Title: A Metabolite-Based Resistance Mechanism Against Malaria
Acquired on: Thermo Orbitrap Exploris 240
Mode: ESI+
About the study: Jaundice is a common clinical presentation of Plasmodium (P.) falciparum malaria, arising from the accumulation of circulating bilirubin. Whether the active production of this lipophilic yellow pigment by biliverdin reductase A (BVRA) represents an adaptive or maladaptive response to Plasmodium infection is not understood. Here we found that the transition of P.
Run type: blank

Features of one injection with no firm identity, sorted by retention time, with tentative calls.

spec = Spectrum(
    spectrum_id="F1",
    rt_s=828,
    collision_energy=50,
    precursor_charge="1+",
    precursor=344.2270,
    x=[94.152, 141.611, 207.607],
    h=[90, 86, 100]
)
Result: Best ion formula, uncertain: C14H34NO8+. A better scan would help confirm this. Some main peaks are unassigned, so the spectrum may be mixed.

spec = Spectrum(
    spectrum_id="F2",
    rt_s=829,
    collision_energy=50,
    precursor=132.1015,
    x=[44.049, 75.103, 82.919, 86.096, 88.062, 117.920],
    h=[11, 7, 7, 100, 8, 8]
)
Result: Likely formula C6H13NO2 ([M+H]+, ion C6H14NO2+). Estimated probability 0.81.
Fragment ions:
  44.049: C2H6N+
  86.096: C5H12N+
Structure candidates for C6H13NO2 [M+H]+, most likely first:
  Isoleucine, CCC(C)C(N)C(=O)O, p=6%
  Leucine, CC(C)CC(N)C(=O)O, p=5%
  not listed, p=89%

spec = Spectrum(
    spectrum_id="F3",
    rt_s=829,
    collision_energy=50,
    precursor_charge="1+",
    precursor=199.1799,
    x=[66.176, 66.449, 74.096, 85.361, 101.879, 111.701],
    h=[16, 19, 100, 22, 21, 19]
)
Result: Likely formula C11H22N2O ([M+H]+, ion C11H23N2O+). Class: Organic carbonic acids and derivatives. A better scan would help confirm this. Estimated probability 0.89.
Fragment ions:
  74.096: C4H12N+
Structure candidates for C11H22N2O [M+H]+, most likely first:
  3-cyclohexyl-1,1-diethylurea, CCN(CC)C(=O)NC1CCCCC1, p=18%
  not listed, p=82%

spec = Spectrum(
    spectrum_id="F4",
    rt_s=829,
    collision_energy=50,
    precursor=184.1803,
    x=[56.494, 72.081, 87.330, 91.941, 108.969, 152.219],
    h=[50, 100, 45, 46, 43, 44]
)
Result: Ion formula C10H22N3+; adduct and structure open. A better scan would help confirm this. Some main peaks are unassigned, so the spectrum may be mixed.

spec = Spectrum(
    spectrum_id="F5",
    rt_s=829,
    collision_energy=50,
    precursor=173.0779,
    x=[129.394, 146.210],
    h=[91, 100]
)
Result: Best ion formula, uncertain: C6H14NaO4+. Another ion of the same compound would help confirm this. Some main peaks are unassigned, so the spectrum may be mixed.

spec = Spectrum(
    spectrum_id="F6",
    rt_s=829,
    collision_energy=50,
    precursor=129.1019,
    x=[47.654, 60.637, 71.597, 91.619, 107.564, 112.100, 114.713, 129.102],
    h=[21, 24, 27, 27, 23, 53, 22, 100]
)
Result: Ion formula C6H13N2O+; adduct and structure open. A better scan would help confirm this.

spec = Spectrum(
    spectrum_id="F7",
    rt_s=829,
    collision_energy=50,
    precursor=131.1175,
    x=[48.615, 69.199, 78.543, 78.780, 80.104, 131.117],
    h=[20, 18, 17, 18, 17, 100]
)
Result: Ion formula C6H15N2O+; adduct and structure open. A better scan would help confirm this.

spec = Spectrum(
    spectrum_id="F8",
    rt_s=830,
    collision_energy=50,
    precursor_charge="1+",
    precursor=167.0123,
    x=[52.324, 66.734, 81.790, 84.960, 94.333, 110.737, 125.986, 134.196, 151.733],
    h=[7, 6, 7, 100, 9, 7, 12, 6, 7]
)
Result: Probably not a sample metabolite as such: calcium adduct ion, CaC5H7N2O2+. A better scan would help confirm this. Estimated probability 0.87.
